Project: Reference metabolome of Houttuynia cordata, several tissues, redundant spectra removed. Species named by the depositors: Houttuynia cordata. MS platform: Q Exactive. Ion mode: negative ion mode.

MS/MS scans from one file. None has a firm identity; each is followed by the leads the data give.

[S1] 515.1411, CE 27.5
67.0189 (5, C4H3O-), 71.0139 (3), 93.0347 (28, C6H5O-), 111.0454 (5, C6H7O2-), 135.0455 (43, C8H7O2-), 136.0486 (2), 137.0247 (5, C7H5O3-), 155.0353 (5, C7H7O4-), 173.0458 (100, C7H9O5-), 174.0491 (5), 179.0352 (58, C9H7O4-), 180.0384 (3), 191.0564 (9, C7H11O6-), 341.0886 (15, C15H17O9- loss of C7H10O5), 353.0877 (12, C16H17O9- loss of C6H10O5), 515.1412 (13, C22H27O14- (precursor))
What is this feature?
Tentatively 4-O-(4-O-glucopyranosylcaffeoyl)quinic acid, O=C(C=Cc1ccc(OC2OC(CO)C(O)C(O)C2O)c(O)c1)OC1C(O)CC(O)(C(=O)O)CC1O or a related isomer (C22H28O14, [M-H]-).

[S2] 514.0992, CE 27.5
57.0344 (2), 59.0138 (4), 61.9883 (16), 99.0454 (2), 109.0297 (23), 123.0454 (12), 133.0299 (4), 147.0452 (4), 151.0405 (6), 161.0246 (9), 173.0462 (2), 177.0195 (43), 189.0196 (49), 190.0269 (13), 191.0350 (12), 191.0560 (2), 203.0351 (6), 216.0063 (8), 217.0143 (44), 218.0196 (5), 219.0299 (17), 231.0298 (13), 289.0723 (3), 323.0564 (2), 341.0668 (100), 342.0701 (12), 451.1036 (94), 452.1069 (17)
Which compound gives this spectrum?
Ranked ion formulas (unconfirmed): C16H26N3O12P2-, score 0.88. Assuming C16H26N3O12P2-: fragments: 341.0668 C10H19N2O7P2-, 231.0298 C12H7O5-, 151.0405 C8H7O3-, 133.0299 C8H5O2-, 123.0454 C7H7O2-, 109.0297 C6H5O2-.

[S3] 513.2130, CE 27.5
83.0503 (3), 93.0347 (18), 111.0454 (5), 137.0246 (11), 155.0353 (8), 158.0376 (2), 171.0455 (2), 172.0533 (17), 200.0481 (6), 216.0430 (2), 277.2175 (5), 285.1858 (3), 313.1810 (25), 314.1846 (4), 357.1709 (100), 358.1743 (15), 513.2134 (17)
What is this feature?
Small ions: 155.0353 C7H7O4-, 93.0347 C6H5O-.
